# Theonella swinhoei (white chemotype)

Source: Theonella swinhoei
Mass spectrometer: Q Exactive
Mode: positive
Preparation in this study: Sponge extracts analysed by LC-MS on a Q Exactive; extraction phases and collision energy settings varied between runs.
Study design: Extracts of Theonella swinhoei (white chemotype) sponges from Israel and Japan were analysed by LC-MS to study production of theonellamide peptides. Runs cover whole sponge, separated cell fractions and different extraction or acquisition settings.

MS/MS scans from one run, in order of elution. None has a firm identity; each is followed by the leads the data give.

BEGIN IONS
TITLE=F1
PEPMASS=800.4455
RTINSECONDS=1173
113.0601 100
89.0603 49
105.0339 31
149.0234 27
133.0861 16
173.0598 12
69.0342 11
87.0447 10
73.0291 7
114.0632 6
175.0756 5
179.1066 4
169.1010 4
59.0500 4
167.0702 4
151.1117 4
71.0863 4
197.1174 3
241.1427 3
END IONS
Small ions: 113.0601 C6H9O2+, 89.0603 C4H9O2+, 87.0447 C4H7O2+, 73.0291 C3H5O2+, 69.0342 C4H5O+.

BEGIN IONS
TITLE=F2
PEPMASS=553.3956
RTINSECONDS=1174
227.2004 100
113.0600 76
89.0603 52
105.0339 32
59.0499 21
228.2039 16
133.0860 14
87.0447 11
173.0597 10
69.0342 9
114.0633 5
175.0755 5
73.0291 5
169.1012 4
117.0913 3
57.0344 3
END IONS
Small ions: 113.0600 C6H9O2+, 89.0603 C4H9O2+, 87.0447 C4H7O2+, 69.0342 C4H5O+, 59.0499 C3H7O+.

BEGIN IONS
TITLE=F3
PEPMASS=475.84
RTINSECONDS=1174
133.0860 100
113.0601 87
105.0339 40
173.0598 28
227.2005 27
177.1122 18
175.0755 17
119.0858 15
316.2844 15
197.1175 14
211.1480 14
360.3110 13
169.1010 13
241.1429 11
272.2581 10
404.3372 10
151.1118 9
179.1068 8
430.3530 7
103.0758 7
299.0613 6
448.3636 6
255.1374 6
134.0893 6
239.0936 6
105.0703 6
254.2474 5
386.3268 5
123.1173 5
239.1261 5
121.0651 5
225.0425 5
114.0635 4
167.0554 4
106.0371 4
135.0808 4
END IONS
Small ions: 123.1173 C9H15+, 119.0858 C9H11+, 113.0601 C6H9O2+, 105.0703 C8H9+, 103.0758 C5H11O2+.

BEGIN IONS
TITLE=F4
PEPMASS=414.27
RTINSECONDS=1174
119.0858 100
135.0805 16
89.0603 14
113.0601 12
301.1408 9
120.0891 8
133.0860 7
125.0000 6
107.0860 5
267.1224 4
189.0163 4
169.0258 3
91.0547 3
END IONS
Small ions: 119.0858 C9H11+, 113.0601 C6H9O2+, 107.0860 C8H11+, 89.0603 C4H9O2+.

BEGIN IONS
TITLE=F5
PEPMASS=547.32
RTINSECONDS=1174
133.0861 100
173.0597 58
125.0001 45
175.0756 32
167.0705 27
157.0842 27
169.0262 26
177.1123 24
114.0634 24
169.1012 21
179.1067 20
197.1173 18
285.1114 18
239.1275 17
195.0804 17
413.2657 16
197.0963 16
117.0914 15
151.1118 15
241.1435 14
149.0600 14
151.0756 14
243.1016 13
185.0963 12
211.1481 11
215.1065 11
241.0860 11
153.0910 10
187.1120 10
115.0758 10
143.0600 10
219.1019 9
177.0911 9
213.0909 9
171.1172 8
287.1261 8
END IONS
Small ions: 171.1172 C13H15+, 117.0914 C6H13O2+, 115.0758 C6H11O2+.

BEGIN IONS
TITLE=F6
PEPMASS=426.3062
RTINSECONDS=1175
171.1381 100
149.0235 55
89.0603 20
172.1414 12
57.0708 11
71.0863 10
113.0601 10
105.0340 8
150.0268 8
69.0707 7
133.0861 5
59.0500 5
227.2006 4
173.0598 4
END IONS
Small ions: 113.0601 C6H9O2+, 89.0603 C4H9O2+, 71.0863 C5H11+, 69.0707 C5H9+, 59.0500 C3H7O+, 57.0708 C4H9+.

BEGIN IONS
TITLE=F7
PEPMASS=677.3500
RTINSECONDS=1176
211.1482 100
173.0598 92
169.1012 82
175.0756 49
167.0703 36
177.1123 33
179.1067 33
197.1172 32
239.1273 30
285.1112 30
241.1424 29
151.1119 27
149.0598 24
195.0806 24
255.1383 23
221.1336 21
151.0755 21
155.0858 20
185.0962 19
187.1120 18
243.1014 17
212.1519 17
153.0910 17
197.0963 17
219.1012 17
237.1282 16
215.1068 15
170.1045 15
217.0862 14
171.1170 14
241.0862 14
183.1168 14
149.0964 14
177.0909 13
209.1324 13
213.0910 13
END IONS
Small ions: 155.0858 C12H11+.

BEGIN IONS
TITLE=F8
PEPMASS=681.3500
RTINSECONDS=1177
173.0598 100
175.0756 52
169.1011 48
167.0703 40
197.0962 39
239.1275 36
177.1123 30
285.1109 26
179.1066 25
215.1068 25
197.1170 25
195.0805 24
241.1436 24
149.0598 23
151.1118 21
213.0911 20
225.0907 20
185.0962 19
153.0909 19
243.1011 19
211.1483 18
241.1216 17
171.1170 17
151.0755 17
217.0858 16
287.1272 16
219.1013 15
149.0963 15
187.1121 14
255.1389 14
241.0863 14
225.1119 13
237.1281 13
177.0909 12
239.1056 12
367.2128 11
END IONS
No confident match or formula.

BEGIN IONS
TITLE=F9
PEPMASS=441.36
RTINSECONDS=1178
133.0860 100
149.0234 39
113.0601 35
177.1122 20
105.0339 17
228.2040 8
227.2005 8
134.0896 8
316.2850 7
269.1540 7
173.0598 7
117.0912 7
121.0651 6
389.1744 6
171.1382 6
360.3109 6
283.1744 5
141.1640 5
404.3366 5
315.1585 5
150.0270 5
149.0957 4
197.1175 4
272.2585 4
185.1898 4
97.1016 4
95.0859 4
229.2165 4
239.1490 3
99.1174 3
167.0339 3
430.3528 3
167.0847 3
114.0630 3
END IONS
Small ions: 141.1640 C10H21+, 121.0651 C8H9O+, 117.0912 C6H13O2+, 113.0601 C6H9O2+.

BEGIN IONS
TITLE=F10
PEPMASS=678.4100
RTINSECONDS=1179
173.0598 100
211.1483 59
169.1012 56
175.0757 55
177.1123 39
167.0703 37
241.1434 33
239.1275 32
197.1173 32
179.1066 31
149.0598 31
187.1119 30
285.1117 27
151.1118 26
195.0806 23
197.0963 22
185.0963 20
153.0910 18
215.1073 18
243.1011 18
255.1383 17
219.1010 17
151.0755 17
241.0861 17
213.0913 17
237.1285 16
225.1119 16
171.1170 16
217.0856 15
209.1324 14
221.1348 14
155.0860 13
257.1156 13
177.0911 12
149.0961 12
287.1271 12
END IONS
Small ions: 155.0860 C12H11+.

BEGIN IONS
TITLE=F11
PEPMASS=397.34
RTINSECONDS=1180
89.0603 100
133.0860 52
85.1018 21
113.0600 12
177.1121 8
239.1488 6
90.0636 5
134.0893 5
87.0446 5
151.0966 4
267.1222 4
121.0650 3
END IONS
Small ions: 113.0600 C6H9O2+, 89.0603 C4H9O2+, 85.1018 C6H13+.

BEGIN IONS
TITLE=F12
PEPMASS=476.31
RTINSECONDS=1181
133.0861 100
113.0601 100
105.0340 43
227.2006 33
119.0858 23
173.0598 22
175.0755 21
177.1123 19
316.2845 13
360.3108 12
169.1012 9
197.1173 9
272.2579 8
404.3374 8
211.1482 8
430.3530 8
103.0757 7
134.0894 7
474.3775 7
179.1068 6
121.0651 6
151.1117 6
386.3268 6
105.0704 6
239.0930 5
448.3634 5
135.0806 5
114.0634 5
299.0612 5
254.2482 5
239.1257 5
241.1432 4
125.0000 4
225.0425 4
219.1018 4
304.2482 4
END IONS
Small ions: 121.0651 C8H9O+, 119.0858 C9H11+, 113.0601 C6H9O2+, 105.0704 C8H9+, 103.0757 C5H11O2+.

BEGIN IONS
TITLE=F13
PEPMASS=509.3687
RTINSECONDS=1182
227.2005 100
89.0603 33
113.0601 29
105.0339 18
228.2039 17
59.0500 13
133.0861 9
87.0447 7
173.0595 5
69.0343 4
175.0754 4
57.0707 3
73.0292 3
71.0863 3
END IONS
Small ions: 113.0601 C6H9O2+, 89.0603 C4H9O2+, 87.0447 C4H7O2+, 59.0500 C3H7O+.

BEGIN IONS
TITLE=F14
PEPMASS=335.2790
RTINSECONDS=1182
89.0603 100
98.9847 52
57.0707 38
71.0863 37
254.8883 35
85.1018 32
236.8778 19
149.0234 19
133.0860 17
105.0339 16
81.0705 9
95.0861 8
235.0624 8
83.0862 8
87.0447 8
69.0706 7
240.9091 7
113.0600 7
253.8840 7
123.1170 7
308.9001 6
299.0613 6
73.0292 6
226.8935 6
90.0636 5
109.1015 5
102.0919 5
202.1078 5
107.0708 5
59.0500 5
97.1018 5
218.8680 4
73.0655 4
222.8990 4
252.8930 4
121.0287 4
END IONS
Small ions: 123.1170 C9H15+, 113.0600 C6H9O2+, 95.0861 C7H11+, 89.0603 C4H9O2+, 87.0447 C4H7O2+, 85.1018 C6H13+, 83.0862 C6H11+, 81.0705 C6H9+, 73.0292 C3H5O2+, 71.0863 C5H11+, 69.0706 C5H9+, 57.0707 C4H9+.

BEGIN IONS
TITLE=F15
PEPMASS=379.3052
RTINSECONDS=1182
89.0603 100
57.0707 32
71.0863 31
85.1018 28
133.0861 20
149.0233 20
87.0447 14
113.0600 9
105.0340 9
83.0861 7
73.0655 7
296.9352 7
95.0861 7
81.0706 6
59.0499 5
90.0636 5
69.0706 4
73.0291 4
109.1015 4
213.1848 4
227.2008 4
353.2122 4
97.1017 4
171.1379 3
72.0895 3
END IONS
Small ions: 113.0600 C6H9O2+, 95.0861 C7H11+, 89.0603 C4H9O2+, 87.0447 C4H7O2+, 85.1018 C6H13+, 83.0861 C6H11+, 81.0706 C6H9+, 73.0655 C4H9O+, 71.0863 C5H11+, 59.0499 C3H7O+, 57.0707 C4H9+.

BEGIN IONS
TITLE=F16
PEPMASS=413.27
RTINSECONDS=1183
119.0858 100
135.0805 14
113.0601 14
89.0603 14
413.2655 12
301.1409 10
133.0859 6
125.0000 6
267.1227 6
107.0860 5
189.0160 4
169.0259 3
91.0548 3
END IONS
Small ions: 119.0858 C9H11+, 113.0601 C6H9O2+, 89.0603 C4H9O2+.
